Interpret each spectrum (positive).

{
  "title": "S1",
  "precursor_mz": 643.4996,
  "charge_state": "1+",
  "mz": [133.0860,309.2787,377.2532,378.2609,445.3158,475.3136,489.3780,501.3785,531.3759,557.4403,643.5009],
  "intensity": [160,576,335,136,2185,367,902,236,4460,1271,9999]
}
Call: Reads as inorganic or metal-containing ion. A better scan would help confirm this. Eluted at 22.3 min.

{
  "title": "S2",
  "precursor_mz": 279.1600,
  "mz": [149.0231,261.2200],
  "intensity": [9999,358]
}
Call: [M+H]+ of C16H22O4; a weak lead is Dibutyl phthalate, CCCCOC(=O)c1ccccc1C(=O)OCCCC or something close to it. Likely class: Benzene and substituted derivatives. Eluted at 22.4 min.
Peak assignments: 149.0231: C8H5O3+
Ranked candidates for C16H22O4 [M+H]+: Dibutyl phthalate, CCCCOC(=O)c1ccccc1C(=O)OCCCC, p=0.52 | Diisobutyl phthalate, CC(C)COC(=O)c1ccccc1C(=O)OCC(C)C, p=0.07 | MEHP, CCCCC(CC)COC(=O)c1ccccc1C(=O)O, p=0.05 | other, p=0.36

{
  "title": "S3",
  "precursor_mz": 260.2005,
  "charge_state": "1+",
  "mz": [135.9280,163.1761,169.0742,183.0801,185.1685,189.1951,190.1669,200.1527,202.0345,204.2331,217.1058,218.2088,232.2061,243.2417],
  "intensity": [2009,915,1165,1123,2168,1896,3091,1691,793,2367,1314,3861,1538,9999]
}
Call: Neutral losses: CO to 232.2061, C2H5NO2 to 185.1685. Eluted at 22.5 min.

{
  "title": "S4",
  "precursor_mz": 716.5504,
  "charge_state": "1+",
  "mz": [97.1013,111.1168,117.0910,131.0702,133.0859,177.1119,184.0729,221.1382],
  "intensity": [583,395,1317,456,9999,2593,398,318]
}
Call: [M+NH4]+ of C36H74O12; a weak lead is CCCCCCCCCCCCCCOCCOCCOCCOCCOCCOCCOCCOCCOCCOCCOCCO or something close to it. Eluted at 22.6 min.
Peak assignments: 97.1013: C7H13+ | 117.0910: C6H13O2+ | 131.0702: C6H11O3+ | 133.0859: C6H13O3+ | 177.1119: C8H17O4+
Ranked candidates for C36H74O12 [M+NH4]+: CCCCCCCCCCCCCCOCCOCCOCCOCCOCCOCCOCCOCCOCCOCCOCCO, p=0.52 | other, p=0.48

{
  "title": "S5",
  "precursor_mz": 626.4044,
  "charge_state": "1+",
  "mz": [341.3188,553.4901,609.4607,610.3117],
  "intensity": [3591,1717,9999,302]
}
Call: Ion formula C37H56NO7+; adduct and structure open. A better scan would help confirm this. Some main peaks are unassigned, so the spectrum may be mixed. Eluted at 22.8 min.

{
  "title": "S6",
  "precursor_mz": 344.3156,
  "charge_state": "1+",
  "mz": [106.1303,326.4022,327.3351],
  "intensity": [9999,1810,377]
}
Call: Tentative composition C20H42NO3+. Some main peaks are unassigned, so the spectrum may be mixed. Eluted at 22.8 min.

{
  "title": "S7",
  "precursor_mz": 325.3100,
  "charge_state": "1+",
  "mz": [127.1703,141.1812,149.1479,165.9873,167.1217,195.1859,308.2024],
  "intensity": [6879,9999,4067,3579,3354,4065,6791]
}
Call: Ion formula C21H41O2+; adduct and structure open. A better scan would help confirm this. Some main peaks are unassigned, so the spectrum may be mixed. Eluted at 22.8 min.

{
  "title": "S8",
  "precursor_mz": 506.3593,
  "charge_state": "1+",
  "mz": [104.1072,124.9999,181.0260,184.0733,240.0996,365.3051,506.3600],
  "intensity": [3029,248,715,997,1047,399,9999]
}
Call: Ion C26H53NO6P+, likely [M+H]+ of C26H52NO6P; structure open. Eluted at 22.9 min.
Peak assignments: 104.1072: C5H14NO+ | 124.9999: C2H6O4P+ | 181.0260: C5H10O5P+ | 184.0733: C5H15NO4P+ | 240.0996: C8H19NO5P+ | 365.3051: C23H41O3+ | 506.3600: C26H53NO6P+ precursor

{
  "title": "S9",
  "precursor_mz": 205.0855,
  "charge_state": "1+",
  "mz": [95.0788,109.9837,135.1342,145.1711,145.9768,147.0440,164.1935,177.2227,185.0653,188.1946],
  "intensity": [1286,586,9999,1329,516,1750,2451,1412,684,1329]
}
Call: Ion formula C12H13O3+; adduct and structure open. A better scan would help confirm this. Some main peaks are unassigned, so the spectrum may be mixed. Eluted at 23.0 min.

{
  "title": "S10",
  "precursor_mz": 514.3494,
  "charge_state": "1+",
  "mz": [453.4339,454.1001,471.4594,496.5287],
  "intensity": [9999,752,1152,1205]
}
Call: Tentative composition C24H53NO8P+. A better scan would help confirm this. Some main peaks are unassigned, so the spectrum may be mixed. Eluted at 23.0 min.

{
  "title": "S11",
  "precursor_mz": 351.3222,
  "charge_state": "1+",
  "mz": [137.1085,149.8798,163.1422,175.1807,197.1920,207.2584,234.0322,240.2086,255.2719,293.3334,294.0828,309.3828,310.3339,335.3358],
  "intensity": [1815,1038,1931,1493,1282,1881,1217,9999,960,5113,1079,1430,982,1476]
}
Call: Tentative composition C19H39N6+. A better scan would help confirm this. Some main peaks are unassigned, so the spectrum may be mixed. Eluted at 23.1 min.

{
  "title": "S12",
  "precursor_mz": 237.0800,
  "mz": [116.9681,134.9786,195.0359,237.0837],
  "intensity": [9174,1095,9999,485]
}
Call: Likely calcium adduct ion: CaC8H21O3S+. Eluted at 23.1 min.

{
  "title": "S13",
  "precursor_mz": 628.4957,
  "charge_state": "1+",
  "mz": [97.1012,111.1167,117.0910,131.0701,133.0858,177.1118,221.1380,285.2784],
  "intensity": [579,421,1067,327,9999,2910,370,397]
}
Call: [M+NH4]+ of C32H66O10; a weak lead is CCCCCCCCCCCCCCOCCOCCOCCOCCOCCOCCOCCOCCOCCO or something close to it. Eluted at 23.1 min.
Peak assignments: 97.1012: C7H13+ | 111.1167: C8H15+ | 117.0910: C6H13O2+ | 133.0858: C6H13O3+ | 177.1118: C8H17O4+
Ranked candidates for C32H66O10 [M+NH4]+: CCCCCCCCCCCCCCOCCOCCOCCOCCOCCOCCOCCOCCOCCO, p=0.51 | other, p=0.49

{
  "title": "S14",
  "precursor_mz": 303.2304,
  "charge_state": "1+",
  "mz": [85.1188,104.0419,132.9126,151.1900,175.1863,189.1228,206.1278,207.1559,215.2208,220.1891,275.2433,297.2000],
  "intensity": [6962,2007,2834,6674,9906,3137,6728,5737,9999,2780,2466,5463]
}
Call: Ion formula C20H31O2+; adduct and structure open. A better scan would help confirm this. Some main peaks are unassigned, so the spectrum may be mixed. Eluted at 23.3 min.

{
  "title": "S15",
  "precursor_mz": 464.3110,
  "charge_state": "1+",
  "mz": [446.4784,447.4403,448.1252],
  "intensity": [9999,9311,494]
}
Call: Ion formula C23H47NO6P+; adduct and structure open. A better scan would help confirm this. Some main peaks are unassigned, so the spectrum may be mixed. Eluted at 23.3 min.

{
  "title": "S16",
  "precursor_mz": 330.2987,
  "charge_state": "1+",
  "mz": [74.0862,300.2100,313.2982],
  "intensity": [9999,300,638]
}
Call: Tentative composition C19H40NO3+. Some main peaks are unassigned, so the spectrum may be mixed. Eluted at 23.3 min.

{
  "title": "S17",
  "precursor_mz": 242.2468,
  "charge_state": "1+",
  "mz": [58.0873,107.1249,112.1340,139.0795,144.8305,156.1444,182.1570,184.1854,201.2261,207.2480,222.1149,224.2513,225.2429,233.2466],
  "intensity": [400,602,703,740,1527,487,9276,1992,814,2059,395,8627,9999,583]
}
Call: Tentative composition C15H32NO+. A better scan would help confirm this. Some main peaks are unassigned, so the spectrum may be mixed. Eluted at 23.3 min.

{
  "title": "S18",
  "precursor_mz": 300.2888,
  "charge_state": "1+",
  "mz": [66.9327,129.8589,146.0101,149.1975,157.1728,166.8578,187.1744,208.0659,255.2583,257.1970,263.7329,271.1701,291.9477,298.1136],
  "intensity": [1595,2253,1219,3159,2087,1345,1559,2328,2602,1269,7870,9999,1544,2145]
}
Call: Ion formula C18H38NO2+; adduct and structure open. Some main peaks are unassigned, so the spectrum may be mixed. Eluted at 23.4 min.

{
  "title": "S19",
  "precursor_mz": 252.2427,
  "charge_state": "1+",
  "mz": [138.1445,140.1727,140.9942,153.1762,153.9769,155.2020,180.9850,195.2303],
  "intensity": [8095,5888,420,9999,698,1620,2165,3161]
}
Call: Ion formula C15H30N3+; adduct and structure open. A better scan would help confirm this. Some main peaks are unassigned, so the spectrum may be mixed. Eluted at 23.4 min.

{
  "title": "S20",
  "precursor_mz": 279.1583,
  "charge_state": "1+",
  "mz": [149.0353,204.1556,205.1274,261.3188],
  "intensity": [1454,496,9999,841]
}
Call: Tentative composition C16H23O4+. Some main peaks are unassigned, so the spectrum may be mixed. Eluted at 23.5 min.

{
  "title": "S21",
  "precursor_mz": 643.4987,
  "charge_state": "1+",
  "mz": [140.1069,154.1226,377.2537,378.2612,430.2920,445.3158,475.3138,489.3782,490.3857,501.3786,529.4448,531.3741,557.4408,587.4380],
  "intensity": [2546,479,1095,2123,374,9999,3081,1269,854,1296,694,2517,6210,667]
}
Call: Reads as inorganic or metal-containing ion. A better scan would help confirm this. Eluted at 23.5 min.

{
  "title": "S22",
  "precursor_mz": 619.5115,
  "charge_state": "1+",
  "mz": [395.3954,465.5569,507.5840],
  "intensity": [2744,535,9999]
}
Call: Reads as inorganic or metal-containing ion. Eluted at 23.5 min.

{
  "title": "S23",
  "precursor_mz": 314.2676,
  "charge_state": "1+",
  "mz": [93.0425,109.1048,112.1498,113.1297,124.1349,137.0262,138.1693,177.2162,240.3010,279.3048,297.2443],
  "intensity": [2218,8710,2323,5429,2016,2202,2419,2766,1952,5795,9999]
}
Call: Tentative composition C18H36NO3+. Some main peaks are unassigned, so the spectrum may be mixed. Eluted at 23.5 min.

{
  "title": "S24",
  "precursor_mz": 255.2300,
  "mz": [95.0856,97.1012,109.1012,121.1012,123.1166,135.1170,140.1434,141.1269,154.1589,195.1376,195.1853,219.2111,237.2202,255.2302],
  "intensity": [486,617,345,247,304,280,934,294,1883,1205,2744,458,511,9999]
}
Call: Ion C16H31O2+, likely [M+H]+ of C16H30O2; structure open. Eluted at 23.7 min.

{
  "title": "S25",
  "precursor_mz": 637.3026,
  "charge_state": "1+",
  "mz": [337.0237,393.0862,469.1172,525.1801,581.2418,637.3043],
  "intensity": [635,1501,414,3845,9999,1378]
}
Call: Tentative composition C33H51O8P2+. This ion alone may not settle the call. Eluted at 23.8 min.
Peak assignments: 337.0237: C11H15O8P2+ | 393.0862: C15H23O8P2+ | 469.1172: C21H27O8P2+ | 525.1801: C25H35O8P2+ | 581.2418: C29H43O8P2+ (C4H8 lost) | 637.3043: C33H51O8P2+ precursor

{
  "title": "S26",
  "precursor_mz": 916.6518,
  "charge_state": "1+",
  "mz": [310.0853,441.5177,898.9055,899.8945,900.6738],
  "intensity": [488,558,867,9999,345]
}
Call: Tentative composition C46H94NO16+. A better scan would help confirm this. Some main peaks are unassigned, so the spectrum may be mixed. Eluted at 23.8 min.

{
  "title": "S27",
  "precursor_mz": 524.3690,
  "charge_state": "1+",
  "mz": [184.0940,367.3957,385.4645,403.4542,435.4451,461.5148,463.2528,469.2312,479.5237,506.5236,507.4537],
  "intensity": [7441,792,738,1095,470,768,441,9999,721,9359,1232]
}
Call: Tentative composition C26H55NO7P+. A better scan would help confirm this. Some main peaks are unassigned, so the spectrum may be mixed. Eluted at 23.8 min.

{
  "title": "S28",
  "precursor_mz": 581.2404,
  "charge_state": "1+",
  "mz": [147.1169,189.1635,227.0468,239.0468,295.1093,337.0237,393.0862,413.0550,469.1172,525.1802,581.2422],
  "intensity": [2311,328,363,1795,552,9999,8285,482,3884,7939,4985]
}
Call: Neutral losses: C4H8 to 525.1802. Fragments with one fitting formula: 147.1169 C11H15+. Ranked ion formulas (unconfirmed): C23H42NaO15+ 0.08. Eluted at 23.9 min.

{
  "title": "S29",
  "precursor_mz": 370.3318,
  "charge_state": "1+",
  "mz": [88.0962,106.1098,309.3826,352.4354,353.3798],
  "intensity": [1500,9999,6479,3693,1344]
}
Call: Ion formula C22H44NO3+; adduct and structure open. A better scan would help confirm this. Some main peaks are unassigned, so the spectrum may be mixed. Eluted at 24.0 min.

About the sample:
Sample origin: Homo sapiens
Mass spectrometer: LTQ Orbitrap Velos
Preparation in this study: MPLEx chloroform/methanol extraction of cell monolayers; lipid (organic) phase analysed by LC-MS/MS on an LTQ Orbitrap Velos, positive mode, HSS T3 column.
Time: 0 h
Material: primary human airway epithelial cells
Treatment: mock infection
Method: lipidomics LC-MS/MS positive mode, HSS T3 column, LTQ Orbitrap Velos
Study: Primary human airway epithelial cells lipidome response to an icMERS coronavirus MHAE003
